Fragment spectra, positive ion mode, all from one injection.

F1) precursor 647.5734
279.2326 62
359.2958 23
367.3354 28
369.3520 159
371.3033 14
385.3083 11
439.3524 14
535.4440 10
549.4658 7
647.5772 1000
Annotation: Tentatively the lipid CE 18:3 (C45H74O2, [M+H]+). Confidence 0.51. Observed at 9.2 min.
Peaks: 647.5772 = C45H75O2+ precursor | 549.4658 = C38H61O2+ loss of C7H14 | 369.3520 = C27H45+ | 367.3354 = C27H43+ | 359.2958 = C24H39O2+ | 279.2326 = C18H31O2+

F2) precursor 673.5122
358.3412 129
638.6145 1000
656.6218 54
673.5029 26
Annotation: Likely inorganic or metal-containing ion. Confidence 0.80. Observed at 9.2 min.

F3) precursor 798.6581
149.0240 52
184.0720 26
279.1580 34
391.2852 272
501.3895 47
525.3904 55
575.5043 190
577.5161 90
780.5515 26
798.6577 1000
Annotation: Tentative composition C50H88NO6+. Observed at 9.4 min.
Peaks: 798.6577 = C50H88NO6+ precursor | 575.5043 = C37H67O4+ | 391.2852 = C24H39O4+ | 279.1580 = C16H23O4+ | 149.0240 = C8H5O3+

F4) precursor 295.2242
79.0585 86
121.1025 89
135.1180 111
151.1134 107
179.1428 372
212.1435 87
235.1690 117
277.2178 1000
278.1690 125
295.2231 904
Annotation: No annotation. Observed at 9.4 min.

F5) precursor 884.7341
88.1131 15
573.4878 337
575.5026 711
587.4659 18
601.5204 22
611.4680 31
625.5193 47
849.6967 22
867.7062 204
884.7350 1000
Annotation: Tentative composition C55H98NO7+. Observed at 9.5 min.
Peaks: 884.7350 = C55H98NO7+ precursor | 867.7062 = C55H95O7+ loss of NH3 | 625.5193 = C41H69O4+ | 611.4680 = C39H63O5+ | 575.5026 = C37H67O4+ | 573.4878 = C37H65O4+

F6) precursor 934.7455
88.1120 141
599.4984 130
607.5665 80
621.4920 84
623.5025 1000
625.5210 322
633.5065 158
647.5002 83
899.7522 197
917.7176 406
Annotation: Ion C59H100NO7+, likely [M+NH4]+ of C59H96O7; structure open. Class: Glycerolipids. Confidence 0.85. Observed at 9.5 min.
Peaks: 633.5065 = C39H69O6+ | 625.5210 = C41H69O4+ | 623.5025 = C41H67O4+ | 607.5665 = C39H75O4+

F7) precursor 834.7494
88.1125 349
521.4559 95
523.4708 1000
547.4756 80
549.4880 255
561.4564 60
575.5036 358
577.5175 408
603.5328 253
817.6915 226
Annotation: Tentative composition C52H100NO6+. Confidence 0.63. Observed at 9.6 min.
Peaks: 603.5328 = C39H71O4+ | 577.5175 = C37H69O4+ | 575.5036 = C37H67O4+ | 549.4880 = C35H65O4+ | 523.4708 = C33H63O4+ | 521.4559 = C33H61O4+

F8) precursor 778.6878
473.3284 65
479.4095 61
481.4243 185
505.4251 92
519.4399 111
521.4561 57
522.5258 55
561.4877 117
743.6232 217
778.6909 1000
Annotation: The ion is C48H92NO6+. Class: Glycerolipids. Confidence 1.00. Observed at 9.7 min.
Peaks: 778.6909 = C48H92NO6+ precursor | 561.4877 = C36H65O4+ | 522.5258 = C34H68NO2+ | 521.4561 = C33H61O4+ | 519.4399 = C33H59O4+ | 505.4251 = C32H57O4+ | 481.4243 = C30H57O4+ | 479.4095 = C30H55O4+

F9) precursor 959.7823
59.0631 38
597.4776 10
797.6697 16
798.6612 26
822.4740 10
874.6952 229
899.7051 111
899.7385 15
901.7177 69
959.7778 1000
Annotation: The ion is C61H103N2O6+. Another ion of the same compound would help confirm this. Observed at 9.8 min.

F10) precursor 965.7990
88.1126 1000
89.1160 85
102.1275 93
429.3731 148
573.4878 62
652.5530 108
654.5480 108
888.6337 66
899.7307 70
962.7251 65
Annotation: Low-mass fragments fit 102.1275 C6H16N+, 88.1126 C5H14N+. Observed at 10.0 min.

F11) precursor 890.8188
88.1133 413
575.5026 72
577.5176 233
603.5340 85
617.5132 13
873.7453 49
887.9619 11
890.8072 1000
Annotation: The ion is C56H108NO6+. Observed at 10.1 min.

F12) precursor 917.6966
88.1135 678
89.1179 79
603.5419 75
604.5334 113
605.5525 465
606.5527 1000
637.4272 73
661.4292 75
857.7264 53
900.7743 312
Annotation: Tentative composition C57H98KO6+. Observed at 10.2 min.
Peaks: 606.5527 = C41H75K+• | 605.5525 = C39H73O4+ | 604.5334 = C41H73K+•

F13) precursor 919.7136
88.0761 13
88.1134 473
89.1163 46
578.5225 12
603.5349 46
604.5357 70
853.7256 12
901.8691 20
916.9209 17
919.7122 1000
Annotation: Tentative composition C57H100KO6+. Another ion of the same compound would help confirm this. Observed at 10.3 min.

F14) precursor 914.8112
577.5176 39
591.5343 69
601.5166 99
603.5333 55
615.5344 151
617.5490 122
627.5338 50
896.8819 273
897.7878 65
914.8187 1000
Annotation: The ion is C58H108NO6+. Class: Glycerolipids. Confidence 0.99. Observed at 10.6 min.
Peaks: 914.8187 = C58H108NO6+ precursor | 897.7878 = C58H105O6+ loss of NH3 | 627.5338 = C41H71O4+ | 617.5490 = C40H73O4+ | 615.5344 = C40H71O4+ | 603.5333 = C39H71O4+ | 601.5166 = C39H69O4+ | 591.5343 = C38H71O4+ | 577.5176 = C37H69O4+

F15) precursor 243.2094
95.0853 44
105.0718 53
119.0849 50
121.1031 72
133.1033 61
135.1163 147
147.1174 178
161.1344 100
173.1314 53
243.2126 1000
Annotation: Low-mass fragments fit 147.1174 C11H15+, 135.1163 C10H15+, 119.0849 C9H11+, 95.0853 C7H11+. Observed at 10.7 min.

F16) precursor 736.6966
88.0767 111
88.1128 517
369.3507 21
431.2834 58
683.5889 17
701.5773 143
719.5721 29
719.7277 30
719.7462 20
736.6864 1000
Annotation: Low-mass fragments fit 88.1128 C5H14N+. Formula candidates: C50H90NO2+, score 0.11. Observed at 10.7 min.

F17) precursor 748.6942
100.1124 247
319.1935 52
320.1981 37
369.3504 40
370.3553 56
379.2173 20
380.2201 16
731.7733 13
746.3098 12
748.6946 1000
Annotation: Tentative composition C51H90NO2+. Confidence 0.43. Observed at 10.7 min.
Peaks: 748.6946 = C51H90NO2+ precursor | 369.3504 = C27H45+

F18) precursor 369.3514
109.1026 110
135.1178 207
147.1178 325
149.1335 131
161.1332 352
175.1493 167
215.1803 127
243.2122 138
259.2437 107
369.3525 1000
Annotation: Tentatively Cholesterol, CC(C)CCCC(C)C1CCC2C3CC=C4CC(O)CCC4(C)C3CCC12C or a related isomer (C27H46O, [M+H-H2O]+). Class: Steroids and steroid derivatives. Confidence 0.61. Observed at 10.7 min.
Structure candidates for C27H46O [M+H-H2O]+, most likely first: Cholesterol, CC(C)CCCC(C)C1CCC2C3CC=C4CC(O)CCC4(C)C3CCC12C 0.40 | not listed 0.60
Peaks: 369.3525 = C27H45+ precursor | 215.1803 = C16H23+ | 161.1332 = C12H17+ | 149.1335 = C11H17+ | 147.1178 = C11H15+ | 135.1178 = C10H15+

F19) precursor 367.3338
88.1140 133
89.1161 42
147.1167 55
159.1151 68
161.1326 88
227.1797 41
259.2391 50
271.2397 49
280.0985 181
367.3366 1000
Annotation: Tentative composition C27H43+. A better scan would help confirm this. Observed at 10.8 min.

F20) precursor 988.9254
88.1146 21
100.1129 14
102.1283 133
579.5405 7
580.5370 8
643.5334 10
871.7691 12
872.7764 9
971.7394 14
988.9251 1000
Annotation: Low-mass fragments fit 102.1283 C6H16N+, 100.1129 C6H14N+. Observed at 10.8 min.

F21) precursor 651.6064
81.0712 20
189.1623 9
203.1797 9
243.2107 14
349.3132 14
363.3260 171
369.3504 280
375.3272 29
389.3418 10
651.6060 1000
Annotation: Tentatively the lipid CE 18:1 (C45H78O2, [M+H]+). Confidence 0.60. Observed at 10.8 min.
Peaks: 651.6060 = C45H79O2+ precursor | 375.3272 = C25H43O2+ | 369.3504 = C27H45+ | 363.3260 = C24H43O2+ | 243.2107 = C18H27+

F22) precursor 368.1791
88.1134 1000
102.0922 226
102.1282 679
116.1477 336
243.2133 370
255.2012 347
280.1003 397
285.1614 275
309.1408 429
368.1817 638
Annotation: Low-mass fragments fit 102.1282 C6H16N+, 102.0922 C5H12NO+. Observed at 10.9 min.

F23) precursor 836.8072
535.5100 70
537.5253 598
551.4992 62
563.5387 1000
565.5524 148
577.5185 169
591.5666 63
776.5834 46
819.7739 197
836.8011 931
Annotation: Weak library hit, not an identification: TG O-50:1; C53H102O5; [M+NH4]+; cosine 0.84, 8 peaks. Observed at 10.9 min.

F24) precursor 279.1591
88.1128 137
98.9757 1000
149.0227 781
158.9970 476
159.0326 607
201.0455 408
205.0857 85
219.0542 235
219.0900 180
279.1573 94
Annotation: Likely calcium adduct ion: CaC10H27N2O4+. Confidence 0.73. Observed at 11.0 min.

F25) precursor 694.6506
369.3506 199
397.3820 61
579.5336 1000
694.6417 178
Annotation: Tentative composition C47H84NO2+. A better scan would help confirm this. Observed at 11.0 min.

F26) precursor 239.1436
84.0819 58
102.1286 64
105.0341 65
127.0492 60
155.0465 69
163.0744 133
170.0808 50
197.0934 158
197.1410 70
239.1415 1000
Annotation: Low-mass fragments fit 102.1286 C6H16N+. Observed at 11.5 min.

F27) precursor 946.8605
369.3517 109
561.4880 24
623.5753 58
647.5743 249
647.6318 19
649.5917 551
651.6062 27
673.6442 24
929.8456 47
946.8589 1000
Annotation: Tentative composition C63H112NO4+. Confidence 0.64. Observed at 11.5 min.
Structure candidates for C63H108O4 [M+NH4]+, most likely first: CCCCCC=CCC=CCCCCCCCC(=O)OC(CC=CCCCCCCCC(=O)OC1CCC2(C)C(=CCC3C2CCC2(C)C(C(C)CCCC(C)C)CCC32)C1)CCCCCC (in silico) 0.20 | not listed 0.80
Peaks: 946.8589 = C63H112NO4+ precursor | 651.6062 = C45H79O2+ | 649.5917 = C45H77O2+ | 647.5743 = C45H75O2+ | 623.5753 = C43H75O2+ | 561.4880 = C36H65O4+ | 369.3517 = C27H45+

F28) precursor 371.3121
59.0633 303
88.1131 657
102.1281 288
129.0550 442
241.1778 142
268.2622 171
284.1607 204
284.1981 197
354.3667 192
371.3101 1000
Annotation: Low-mass fragments fit 129.0550 C6H9O3+, 102.1281 C6H16N+. Observed at 12.0 min.

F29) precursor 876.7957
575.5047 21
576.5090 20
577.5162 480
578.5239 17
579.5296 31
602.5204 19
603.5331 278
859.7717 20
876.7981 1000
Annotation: The ion is C55H104NO6+. The selected precursor is its M+2 isotope peak. Observed at 12.7 min.

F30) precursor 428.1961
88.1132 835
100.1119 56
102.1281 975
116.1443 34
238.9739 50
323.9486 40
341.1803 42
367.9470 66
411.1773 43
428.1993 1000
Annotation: Low-mass fragments fit 102.1281 C6H16N+, 100.1119 C6H14N+. Observed at 13.0 min.

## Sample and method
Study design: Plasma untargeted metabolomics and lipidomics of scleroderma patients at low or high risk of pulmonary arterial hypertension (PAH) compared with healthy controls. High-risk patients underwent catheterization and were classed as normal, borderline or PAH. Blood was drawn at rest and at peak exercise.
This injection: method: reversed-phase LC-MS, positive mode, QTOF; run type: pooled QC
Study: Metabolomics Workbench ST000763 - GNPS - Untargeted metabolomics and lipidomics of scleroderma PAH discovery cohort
